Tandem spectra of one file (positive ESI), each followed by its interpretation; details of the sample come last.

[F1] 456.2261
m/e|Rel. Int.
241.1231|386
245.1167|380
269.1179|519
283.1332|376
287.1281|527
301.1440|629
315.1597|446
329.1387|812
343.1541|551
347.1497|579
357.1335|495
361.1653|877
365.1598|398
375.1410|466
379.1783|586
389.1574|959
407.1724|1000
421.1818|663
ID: Not annotated. It comes off at 5.2 min.

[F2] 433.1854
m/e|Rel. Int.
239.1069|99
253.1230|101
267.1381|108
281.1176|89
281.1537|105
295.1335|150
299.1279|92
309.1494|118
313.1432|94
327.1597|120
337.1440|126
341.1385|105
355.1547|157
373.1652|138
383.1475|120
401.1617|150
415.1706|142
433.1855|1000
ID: Tentative composition C21H30NaO8+. A better scan would help confirm this. It comes off at 4.8 min.
Peak formulas, by exact mass: 433.1855 = C21H30NaO8+ (precursor); 373.1652 = C21H25O6+ (H5NaO2 lost); 355.1547 = C21H23O5+ (H7NaO3 lost); 341.1385 = C20H21O5+ (CH9NaO3 lost); 337.1440 = C21H21O4+ (H9NaO4 lost); 327.1597 = C20H23O4+; 313.1432 = C19H21O4+; 309.1494 = C20H21O3+; 299.1279 = C18H19O4+; 295.1335 = C19H19O3+; 281.1537 = C19H21O2+; 281.1176 = C18H17O3+; 267.1381 = C18H19O2+

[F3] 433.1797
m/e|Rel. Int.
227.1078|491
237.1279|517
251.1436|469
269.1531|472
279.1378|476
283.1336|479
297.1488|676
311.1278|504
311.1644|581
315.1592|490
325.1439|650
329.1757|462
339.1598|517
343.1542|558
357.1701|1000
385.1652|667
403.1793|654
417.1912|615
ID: Probably not a sample metabolite as such: calcium adduct ion, CaC18H34N2O5Cl+. It comes off at 5.1 min.

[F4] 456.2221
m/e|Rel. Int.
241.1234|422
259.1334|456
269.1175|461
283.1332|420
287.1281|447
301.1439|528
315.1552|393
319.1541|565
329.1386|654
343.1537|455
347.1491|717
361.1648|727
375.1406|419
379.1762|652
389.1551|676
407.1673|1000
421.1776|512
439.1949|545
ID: Likely formula C22H30O9 ([M+NH4]+, ion C22H34NO9+). It comes off at 5.3 min.
Peak formulas, by exact mass: 439.1949 = C22H31O9+ (NH3 lost); 379.1762 = C20H27O7+ (C2H7NO2 lost); 361.1648 = C20H25O6+ (C2H9NO3 lost); 347.1491 = C19H23O6+; 343.1537 = C20H23O5+; 329.1386 = C19H21O5+; 319.1541 = C18H23O5+; 259.1334 = C16H19O3+; 241.1234 = C16H17O2+

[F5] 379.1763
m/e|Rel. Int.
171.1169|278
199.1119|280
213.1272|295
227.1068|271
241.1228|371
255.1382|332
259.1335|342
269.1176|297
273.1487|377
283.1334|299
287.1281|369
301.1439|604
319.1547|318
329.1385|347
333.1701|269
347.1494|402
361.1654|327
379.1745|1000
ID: Likely formula C20H26O7 ([M+H]+, ion C20H27O7+). It comes off at 5.1 min.
Peak formulas, by exact mass: 379.1745 = C20H27O7+ (precursor); 361.1654 = C20H25O6+ (H2O lost); 347.1494 = C19H23O6+ (CH4O lost); 333.1701 = C19H25O5+ (CH2O2 lost); 329.1385 = C19H21O5+ (CH6O2 lost); 319.1547 = C18H23O5+ (C2H4O2 lost); 301.1439 = C18H21O4+ (C2H6O3 lost); 287.1281 = C17H19O4+ (C3H8O3 lost); 283.1334 = C18H19O3+ (C2H8O4 lost); 273.1487 = C17H21O3+; 269.1176 = C17H17O3+; 259.1335 = C16H19O3+; 255.1382 = C17H19O2+; 241.1228 = C16H17O2+; 227.1068 = C15H15O2+; 213.1272 = C15H17O+; 199.1119 = C14H15O+; 171.1169 = C13H15+

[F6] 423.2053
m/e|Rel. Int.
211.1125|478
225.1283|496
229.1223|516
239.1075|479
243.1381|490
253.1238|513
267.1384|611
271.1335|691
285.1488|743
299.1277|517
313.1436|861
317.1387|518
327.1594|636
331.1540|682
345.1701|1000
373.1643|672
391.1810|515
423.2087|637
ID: Probably not a sample metabolite as such: calcium adduct ion, CaC18H38NO5Cl+. It comes off at 5.3 min.

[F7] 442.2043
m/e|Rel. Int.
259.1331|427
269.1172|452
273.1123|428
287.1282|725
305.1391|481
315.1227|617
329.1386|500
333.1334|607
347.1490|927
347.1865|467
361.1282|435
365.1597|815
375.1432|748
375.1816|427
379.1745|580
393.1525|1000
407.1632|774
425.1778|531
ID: Composition C21H32NO9+; not identified further. It comes off at 5.1 min.
Peak formulas, by exact mass: 379.1745 = C20H27O7+ (CH5NO2 lost); 375.1432 = C20H23O7+ (CH9NO2 lost); 365.1597 = C19H25O7+ (C2H7NO2 lost); 361.1282 = C19H21O7+ (C2H11NO2 lost); 347.1865 = C20H27O5+ (CH5NO4 lost); 347.1490 = C19H23O6+ (C2H9NO3 lost); 333.1334 = C18H21O6+; 329.1386 = C19H21O5+; 315.1227 = C18H19O5+; 305.1391 = C17H21O5+; 259.1331 = C16H19O3+

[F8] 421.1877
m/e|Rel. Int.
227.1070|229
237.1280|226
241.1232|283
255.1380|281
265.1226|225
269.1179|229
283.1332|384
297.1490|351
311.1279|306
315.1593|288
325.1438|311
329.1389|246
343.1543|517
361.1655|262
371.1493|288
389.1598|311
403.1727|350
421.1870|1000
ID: Likely formula C22H28O8 ([M+H]+, ion C22H29O8+). It comes off at 4.9 min.
Peak formulas, by exact mass: 421.1870 = C22H29O8+ (precursor); 389.1598 = C21H25O7+ (CH4O lost); 371.1493 = C21H23O6+ (CH6O2 lost); 361.1655 = C20H25O6+ (C2H4O2 lost); 343.1543 = C20H23O5+ (C2H6O3 lost); 329.1389 = C19H21O5+ (C3H8O3 lost); 325.1438 = C20H21O4+ (C2H8O4 lost); 315.1593 = C19H23O4+; 311.1279 = C19H19O4+; 297.1490 = C19H21O3+; 283.1332 = C18H19O3+; 269.1179 = C17H17O3+; 255.1380 = C17H19O2+; 241.1232 = C16H17O2+; 237.1280 = C17H17O+; 227.1070 = C15H15O2+

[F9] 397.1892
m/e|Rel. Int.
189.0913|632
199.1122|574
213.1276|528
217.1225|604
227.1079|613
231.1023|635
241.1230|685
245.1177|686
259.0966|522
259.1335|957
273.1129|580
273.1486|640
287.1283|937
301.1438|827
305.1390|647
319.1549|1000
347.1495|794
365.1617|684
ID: Probably not a sample metabolite as such: calcium adduct ion, CaC16H36NO5Cl+. It comes off at 4.9 min.

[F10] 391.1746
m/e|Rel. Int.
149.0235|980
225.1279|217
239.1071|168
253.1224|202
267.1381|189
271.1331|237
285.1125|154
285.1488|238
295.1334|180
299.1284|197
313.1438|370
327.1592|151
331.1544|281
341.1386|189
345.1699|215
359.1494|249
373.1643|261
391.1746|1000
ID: Composition C21H27O7+; not identified further. A better scan would help confirm this. It comes off at 5.0 min.
Peak formulas, by exact mass: 391.1746 = C21H27O7+ (precursor); 373.1643 = C21H25O6+ (H2O lost); 359.1494 = C20H23O6+ (CH4O lost); 345.1699 = C20H25O5+ (CH2O2 lost); 341.1386 = C20H21O5+ (CH6O2 lost); 331.1544 = C19H23O5+ (C2H4O2 lost); 327.1592 = C20H23O4+ (CH2O2 + H2O lost); 313.1438 = C19H21O4+ (C2H6O3 lost); 299.1284 = C18H19O4+ (C3H8O3 lost); 295.1334 = C19H19O3+ (C2H8O4 lost); 285.1488 = C18H21O3+; 285.1125 = C17H17O4+; 271.1331 = C17H19O3+; 267.1381 = C18H19O2+; 253.1224 = C17H17O2+; 239.1071 = C16H15O2+; 225.1279 = C16H17O+; 149.0235 = C8H5O3+

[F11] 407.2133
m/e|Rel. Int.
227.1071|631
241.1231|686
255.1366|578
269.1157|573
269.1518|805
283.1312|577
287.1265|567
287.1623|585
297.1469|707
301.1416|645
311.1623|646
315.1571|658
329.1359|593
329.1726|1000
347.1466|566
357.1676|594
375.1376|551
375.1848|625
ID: Probably not a sample metabolite as such: calcium adduct ion, CaC16H37N3O4S+. It comes off at 5.3 min.

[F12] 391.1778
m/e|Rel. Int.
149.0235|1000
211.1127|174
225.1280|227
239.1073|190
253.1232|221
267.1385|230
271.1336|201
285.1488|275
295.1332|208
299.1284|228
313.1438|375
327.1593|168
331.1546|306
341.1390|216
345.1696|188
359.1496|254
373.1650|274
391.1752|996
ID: Tentative composition C21H27O7+. It comes off at 4.8 min.
Peak formulas, by exact mass: 391.1752 = C21H27O7+ (precursor); 373.1650 = C21H25O6+ (H2O lost); 359.1496 = C20H23O6+ (CH4O lost); 345.1696 = C20H25O5+ (CH2O2 lost); 341.1390 = C20H21O5+ (CH6O2 lost); 331.1546 = C19H23O5+ (C2H4O2 lost); 327.1593 = C20H23O4+ (CH2O2 + H2O lost); 313.1438 = C19H21O4+ (C2H6O3 lost); 299.1284 = C18H19O4+ (C3H8O3 lost); 295.1332 = C19H19O3+ (C2H8O4 lost); 285.1488 = C18H21O3+; 271.1336 = C17H19O3+; 267.1385 = C18H19O2+; 253.1232 = C17H17O2+; 239.1073 = C16H15O2+; 225.1280 = C16H17O+; 211.1127 = C15H15O+; 149.0235 = C8H5O3+

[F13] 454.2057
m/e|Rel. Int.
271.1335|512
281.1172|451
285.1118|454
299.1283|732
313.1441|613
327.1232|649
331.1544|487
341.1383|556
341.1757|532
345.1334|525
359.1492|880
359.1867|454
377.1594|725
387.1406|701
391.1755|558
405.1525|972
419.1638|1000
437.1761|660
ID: Composition C22H32NO9+; not identified further. It comes off at 4.9 min.
Peak formulas, by exact mass: 391.1755 = C21H27O7+ (CH5NO2 lost); 377.1594 = C20H25O7+ (C2H7NO2 lost); 359.1867 = C21H27O5+ (CH5NO4 lost); 359.1492 = C20H23O6+ (C2H9NO3 lost); 345.1334 = C19H21O6+; 341.1757 = C21H25O4+; 341.1383 = C20H21O5+; 331.1544 = C19H23O5+; 327.1232 = C19H19O5+; 313.1441 = C19H21O4+; 271.1335 = C17H19O3+

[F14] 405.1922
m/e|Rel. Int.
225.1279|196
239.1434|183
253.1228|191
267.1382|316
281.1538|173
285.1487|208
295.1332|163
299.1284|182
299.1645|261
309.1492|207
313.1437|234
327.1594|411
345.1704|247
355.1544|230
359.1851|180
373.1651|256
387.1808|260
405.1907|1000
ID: Likely formula C22H28O7 ([M+H]+, ion C22H29O7+). It comes off at 5.2 min.
Peak formulas, by exact mass: 405.1907 = C22H29O7+ (precursor); 387.1808 = C22H27O6+ (H2O lost); 373.1651 = C21H25O6+ (CH4O lost); 359.1851 = C21H27O5+ (CH2O2 lost); 355.1544 = C21H23O5+ (CH6O2 lost); 345.1704 = C20H25O5+ (C2H4O2 lost); 327.1594 = C20H23O4+ (C2H6O3 lost); 313.1437 = C19H21O4+ (C3H8O3 lost); 309.1492 = C20H21O3+ (C2H8O4 lost); 299.1645 = C19H23O3+; 299.1284 = C18H19O4+; 295.1332 = C19H19O3+; 285.1487 = C18H21O3+; 281.1538 = C19H21O2+; 267.1382 = C18H19O2+; 253.1228 = C17H17O2+; 239.1434 = C17H19O+; 225.1279 = C16H17O+

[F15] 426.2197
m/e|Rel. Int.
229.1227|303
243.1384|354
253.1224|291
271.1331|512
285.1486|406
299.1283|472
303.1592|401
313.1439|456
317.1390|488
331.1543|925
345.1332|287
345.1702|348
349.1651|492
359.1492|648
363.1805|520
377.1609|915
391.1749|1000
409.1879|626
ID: No confident match or formula. It comes off at 5.0 min.

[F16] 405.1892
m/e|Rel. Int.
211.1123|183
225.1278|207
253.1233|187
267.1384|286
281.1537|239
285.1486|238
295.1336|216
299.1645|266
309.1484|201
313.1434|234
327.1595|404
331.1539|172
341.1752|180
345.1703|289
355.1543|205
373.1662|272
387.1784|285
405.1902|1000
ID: Likely formula C22H28O7 ([M+H]+, ion C22H29O7+). It comes off at 5.3 min.
Peak formulas, by exact mass: 405.1902 = C22H29O7+ (precursor); 373.1662 = C21H25O6+ (CH4O lost); 355.1543 = C21H23O5+ (CH6O2 lost); 345.1703 = C20H25O5+ (C2H4O2 lost); 341.1752 = C21H25O4+ (CH2O2 + H2O lost); 331.1539 = C19H23O5+ (C3H6O2 lost); 327.1595 = C20H23O4+ (C2H6O3 lost); 313.1434 = C19H21O4+ (C3H8O3 lost); 309.1484 = C20H21O3+ (C2H8O4 lost); 299.1645 = C19H23O3+; 295.1336 = C19H19O3+; 285.1486 = C18H21O3+; 281.1537 = C19H21O2+; 267.1384 = C18H19O2+; 253.1233 = C17H17O2+; 225.1278 = C16H17O+; 211.1123 = C15H15O+

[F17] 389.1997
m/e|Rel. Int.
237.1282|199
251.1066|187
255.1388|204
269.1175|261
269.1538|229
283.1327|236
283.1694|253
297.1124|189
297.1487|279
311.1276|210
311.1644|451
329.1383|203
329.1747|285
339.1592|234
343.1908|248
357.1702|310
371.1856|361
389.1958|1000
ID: Probably not a sample metabolite as such: calcium adduct ion, CaC18H36NO3Cl+. It comes off at 5.4 min.

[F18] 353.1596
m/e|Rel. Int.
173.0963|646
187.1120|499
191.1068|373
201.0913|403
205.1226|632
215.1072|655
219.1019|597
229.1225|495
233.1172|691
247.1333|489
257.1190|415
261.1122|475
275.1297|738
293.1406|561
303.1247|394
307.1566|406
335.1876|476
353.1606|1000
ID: Likely formula C18H24O7 ([M+H]+, ion C18H25O7+). It comes off at 4.9 min.
Peak formulas, by exact mass: 353.1606 = C18H25O7+ (precursor); 261.1122 = C15H17O4+ (C3H8O3 lost); 247.1333 = C15H19O3+; 233.1172 = C14H17O3+; 229.1225 = C15H17O2+; 219.1019 = C13H15O3+; 215.1072 = C14H15O2+; 205.1226 = C13H17O2+; 201.0913 = C13H13O2+; 191.1068 = C12H15O2+; 187.1120 = C13H15O+; 173.0963 = C12H13O+

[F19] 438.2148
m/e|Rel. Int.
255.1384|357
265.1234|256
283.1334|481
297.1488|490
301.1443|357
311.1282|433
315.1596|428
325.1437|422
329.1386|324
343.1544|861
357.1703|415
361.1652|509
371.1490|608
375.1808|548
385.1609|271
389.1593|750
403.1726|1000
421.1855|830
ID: Likely formula C22H28O8 ([M+NH4]+, ion C22H32NO8+). It comes off at 5.0 min.
Peak formulas, by exact mass: 421.1855 = C22H29O8+ (NH3 lost); 389.1593 = C21H25O7+ (CH7NO lost); 375.1808 = C21H27O6+ (CH5NO2 lost); 371.1490 = C21H23O6+ (CH9NO2 lost); 361.1652 = C20H25O6+ (C2H7NO2 lost); 357.1703 = C21H25O5+ (CH7NO3 lost); 343.1544 = C20H23O5+ (C2H9NO3 lost); 329.1386 = C19H21O5+; 325.1437 = C20H21O4+; 315.1596 = C19H23O4+; 311.1282 = C19H19O4+; 301.1443 = C18H21O4+; 297.1488 = C19H21O3+; 255.1384 = C17H19O2+

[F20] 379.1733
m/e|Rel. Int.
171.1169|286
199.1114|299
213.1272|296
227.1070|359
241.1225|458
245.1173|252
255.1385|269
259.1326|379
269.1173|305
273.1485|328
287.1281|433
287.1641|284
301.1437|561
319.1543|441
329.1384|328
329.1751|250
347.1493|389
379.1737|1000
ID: Likely formula C20H26O7 ([M+H]+, ion C20H27O7+). It comes off at 5.3 min.
Peak formulas, by exact mass: 379.1737 = C20H27O7+ (precursor); 347.1493 = C19H23O6+ (CH4O lost); 329.1384 = C19H21O5+ (CH6O2 lost); 319.1543 = C18H23O5+ (C2H4O2 lost); 301.1437 = C18H21O4+ (C2H6O3 lost); 287.1641 = C18H23O3+ (C2H4O4 lost); 287.1281 = C17H19O4+ (C3H8O3 lost); 273.1485 = C17H21O3+; 269.1173 = C17H17O3+; 259.1326 = C16H19O3+; 255.1385 = C17H19O2+; 245.1173 = C15H17O3+; 241.1225 = C16H17O2+; 227.1070 = C15H15O2+; 213.1272 = C15H17O+; 199.1114 = C14H15O+; 171.1169 = C13H15+

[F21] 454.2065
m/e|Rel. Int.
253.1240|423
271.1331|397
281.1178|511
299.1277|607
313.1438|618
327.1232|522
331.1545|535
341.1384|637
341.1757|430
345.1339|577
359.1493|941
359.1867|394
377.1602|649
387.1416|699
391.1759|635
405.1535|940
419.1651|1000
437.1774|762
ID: Composition C22H32NO9+; not identified further. It comes off at 4.8 min.
Peak formulas, by exact mass: 405.1535 = C21H25O8+ (CH7NO lost); 391.1759 = C21H27O7+ (CH5NO2 lost); 377.1602 = C20H25O7+ (C2H7NO2 lost); 359.1867 = C21H27O5+ (CH5NO4 lost); 359.1493 = C20H23O6+ (C2H9NO3 lost); 345.1339 = C19H21O6+; 341.1757 = C21H25O4+; 341.1384 = C20H21O5+; 331.1545 = C19H23O5+; 327.1232 = C19H19O5+; 313.1438 = C19H21O4+; 271.1331 = C17H19O3+

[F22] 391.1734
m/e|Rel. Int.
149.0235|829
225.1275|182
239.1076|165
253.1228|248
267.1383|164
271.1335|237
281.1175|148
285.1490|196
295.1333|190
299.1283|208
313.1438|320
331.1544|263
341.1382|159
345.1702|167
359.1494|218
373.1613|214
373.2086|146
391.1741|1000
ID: Likely formula C21H26O7 ([M+H]+, ion C21H27O7+). It comes off at 5.1 min.
Peak formulas, by exact mass: 391.1741 = C21H27O7+ (precursor); 359.1494 = C20H23O6+ (CH4O lost); 345.1702 = C20H25O5+ (CH2O2 lost); 341.1382 = C20H21O5+ (CH6O2 lost); 331.1544 = C19H23O5+ (C2H4O2 lost); 313.1438 = C19H21O4+ (C2H6O3 lost); 299.1283 = C18H19O4+ (C3H8O3 lost); 295.1333 = C19H19O3+ (C2H8O4 lost); 285.1490 = C18H21O3+; 281.1175 = C18H17O3+; 271.1335 = C17H19O3+; 267.1383 = C18H19O2+; 253.1228 = C17H17O2+; 239.1076 = C16H15O2+; 225.1275 = C16H17O+; 149.0235 = C8H5O3+

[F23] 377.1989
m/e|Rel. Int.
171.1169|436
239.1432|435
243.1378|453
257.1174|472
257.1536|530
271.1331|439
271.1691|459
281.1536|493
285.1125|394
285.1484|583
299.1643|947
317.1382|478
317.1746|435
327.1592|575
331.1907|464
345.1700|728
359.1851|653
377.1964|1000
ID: Likely formula C21H28O6 ([M+H]+, ion C21H29O6+). It comes off at 5.4 min.
Peak formulas, by exact mass: 377.1964 = C21H29O6+ (precursor); 359.1851 = C21H27O5+ (H2O lost); 345.1700 = C20H25O5+ (CH4O lost); 331.1907 = C20H27O4+ (CH2O2 lost); 327.1592 = C20H23O4+ (CH6O2 lost); 317.1746 = C19H25O4+ (C2H4O2 lost); 317.1382 = C18H21O5+ (C3H8O lost); 299.1643 = C19H23O3+ (C2H6O3 lost); 285.1484 = C18H21O3+ (C3H8O3 lost); 281.1536 = C19H21O2+ (C2H8O4 lost); 271.1691 = C18H23O2+; 271.1331 = C17H19O3+; 257.1536 = C17H21O2+; 257.1174 = C16H17O3+; 243.1378 = C16H19O2+; 239.1432 = C17H19O+; 171.1169 = C13H15+

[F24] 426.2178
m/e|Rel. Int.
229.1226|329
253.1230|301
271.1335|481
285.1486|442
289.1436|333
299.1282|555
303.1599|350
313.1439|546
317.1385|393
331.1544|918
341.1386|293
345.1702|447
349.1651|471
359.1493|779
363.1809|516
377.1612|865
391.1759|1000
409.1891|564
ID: No confident match or formula. It comes off at 4.9 min.

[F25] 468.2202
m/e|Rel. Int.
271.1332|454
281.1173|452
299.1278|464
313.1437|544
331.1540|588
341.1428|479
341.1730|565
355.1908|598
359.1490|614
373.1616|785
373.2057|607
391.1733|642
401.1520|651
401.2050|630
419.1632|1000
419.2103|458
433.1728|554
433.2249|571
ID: Composition C23H34NO9+; not identified further. It comes off at 5.4 min.

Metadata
Source given for the study: environmental samples
MS platform: Q Exactive
Preparation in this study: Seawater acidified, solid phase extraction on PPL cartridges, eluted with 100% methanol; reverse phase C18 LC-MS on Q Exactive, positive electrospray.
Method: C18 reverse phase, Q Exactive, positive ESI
Extract: solid phase extraction (PPL), methanol
Material: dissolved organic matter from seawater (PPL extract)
Setting: Station M
Data set: Lab ETNP 2017 and 2018
Tags: DOM, marine metabolomes
Accession: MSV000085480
